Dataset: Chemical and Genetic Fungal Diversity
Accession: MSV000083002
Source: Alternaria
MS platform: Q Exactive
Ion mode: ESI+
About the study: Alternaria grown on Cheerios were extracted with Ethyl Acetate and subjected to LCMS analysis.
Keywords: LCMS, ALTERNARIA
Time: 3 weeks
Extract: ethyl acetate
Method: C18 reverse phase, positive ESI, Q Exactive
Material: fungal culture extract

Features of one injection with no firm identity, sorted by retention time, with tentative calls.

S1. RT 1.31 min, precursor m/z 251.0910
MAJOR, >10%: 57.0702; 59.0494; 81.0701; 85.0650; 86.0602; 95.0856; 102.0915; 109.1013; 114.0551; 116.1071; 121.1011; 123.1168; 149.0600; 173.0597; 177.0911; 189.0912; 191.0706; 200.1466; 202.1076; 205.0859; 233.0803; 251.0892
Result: Losses from the precursor: H2O to 233.0803, CH2O2 to 205.0859, C2H4O2 to 191.0706, C2H2O3 to 177.0911. Fragments with one fitting formula: 116.1071 C6H14NO+, 114.0551 C5H8NO2+, 109.1013 C8H13+, 102.0915 C5H12NO+, 95.0856 C7H11+, 86.0602 C4H8NO+, 85.0650 C5H9O+, 81.0701 C6H9+, 59.0494 C3H7O+, 57.0702 C4H9+. Formula: undetermined. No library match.

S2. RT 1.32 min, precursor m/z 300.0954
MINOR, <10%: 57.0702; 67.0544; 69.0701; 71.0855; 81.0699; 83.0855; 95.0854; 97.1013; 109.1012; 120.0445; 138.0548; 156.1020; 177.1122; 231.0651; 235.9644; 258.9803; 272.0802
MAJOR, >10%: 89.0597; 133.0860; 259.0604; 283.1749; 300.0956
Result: Fragments with one fitting formula: 138.0548 C7H8NO2+, 133.0860 C6H13O3+, 109.1012 C8H13+, 97.1013 C7H13+, 95.0854 C7H11+, 89.0597 C4H9O2+, 83.0855 C6H11+, 81.0699 C6H9+, 71.0855 C5H11+, 69.0701 C5H9+, 67.0544 C5H7+, 57.0702 C4H9+. Often a marker: 133.0860 (polyethylene glycol unit), 89.0597 (polyethylene glycol unit); isomers are possible. Formula: undetermined. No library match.

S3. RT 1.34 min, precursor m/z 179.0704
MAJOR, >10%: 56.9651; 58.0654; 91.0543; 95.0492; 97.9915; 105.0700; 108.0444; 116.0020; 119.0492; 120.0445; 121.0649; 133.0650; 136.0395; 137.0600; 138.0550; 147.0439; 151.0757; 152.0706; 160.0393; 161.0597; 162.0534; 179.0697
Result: C10H11O3+; most likely C10H10O3 as [M+H]+. No structure assigned.
Peak formulas, by exact mass: 179.0697: C10H11O3+ precursor | 161.0597: C10H9O2+ (H2O lost) | 151.0757: C9H11O2+ (CO lost) | 147.0439: C9H7O2+ (CH4O lost) | 137.0600: C8H9O2+ (C2H2O lost) | 133.0650: C9H9O+ (CH2O2 lost) | 121.0649: C8H9O+ (C2H2O2 lost) | 119.0492: C8H7O+ (C2H4O2 lost) | 105.0700: C8H9+ (C2H2O3 lost) | 95.0492: C6H7O+ (C4H4O2 lost) | 91.0543: C7H7+ (C3H4O3 lost)

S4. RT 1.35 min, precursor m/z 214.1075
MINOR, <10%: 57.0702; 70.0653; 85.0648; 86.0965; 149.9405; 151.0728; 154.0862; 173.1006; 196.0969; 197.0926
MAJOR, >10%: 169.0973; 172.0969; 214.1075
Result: C10H16NO4+; most likely C10H15NO4 as [M+H]+. No structure assigned.
Peak formulas, by exact mass: 214.1075: C10H16NO4+ precursor | 196.0969: C10H14NO3+ (H2O lost) | 172.0969: C8H14NO3+ (C2H2O lost) | 154.0862: C8H12NO2+ (C2H4O2 lost) | 86.0965: C5H12N+ | 85.0648: C5H9O+ | 70.0653: C4H8N+ | 57.0702: C4H9+

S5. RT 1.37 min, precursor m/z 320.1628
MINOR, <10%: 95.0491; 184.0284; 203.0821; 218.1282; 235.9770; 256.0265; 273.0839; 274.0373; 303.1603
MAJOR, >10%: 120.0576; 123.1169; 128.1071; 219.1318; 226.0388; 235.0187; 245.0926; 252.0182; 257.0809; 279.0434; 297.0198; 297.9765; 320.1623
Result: Fragments with one fitting formula: 128.1071 C7H14NO+, 123.1169 C9H15+, 95.0491 C6H7O+. Formula: undetermined. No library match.

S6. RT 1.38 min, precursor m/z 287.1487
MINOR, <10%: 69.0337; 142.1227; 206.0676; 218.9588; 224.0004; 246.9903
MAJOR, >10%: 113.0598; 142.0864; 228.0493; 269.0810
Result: Tentatively C=C(C)C(=O)OCCOCCOCCOC(=O)C(=C)C (C14H22O6, [M+H]+). A better scan would help confirm this.
Structure candidates for C14H22O6 [M+H]+, most likely first: C=C(C)C(=O)OCCOCCOCCOC(=O)C(=C)C 59% | not listed 41%
Peak formulas, by exact mass: 113.0598: C6H9O2+ | 69.0337: C4H5O+

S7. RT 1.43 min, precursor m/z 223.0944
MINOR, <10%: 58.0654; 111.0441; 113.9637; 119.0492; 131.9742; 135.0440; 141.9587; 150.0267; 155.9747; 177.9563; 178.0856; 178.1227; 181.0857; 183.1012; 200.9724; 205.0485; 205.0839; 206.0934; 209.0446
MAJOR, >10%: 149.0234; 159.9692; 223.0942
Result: Ion formula C10H16NaO4+; adduct and structure open. This ion alone may not settle the call.

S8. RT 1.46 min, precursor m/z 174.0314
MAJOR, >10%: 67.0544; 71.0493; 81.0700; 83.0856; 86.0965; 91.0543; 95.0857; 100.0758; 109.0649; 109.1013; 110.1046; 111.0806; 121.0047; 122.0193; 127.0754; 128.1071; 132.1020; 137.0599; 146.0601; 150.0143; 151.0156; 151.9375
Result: Ion formula probably C8H9KNO+. This ion alone may not settle the call. Some main peaks are unassigned, so the spectrum may be mixed.
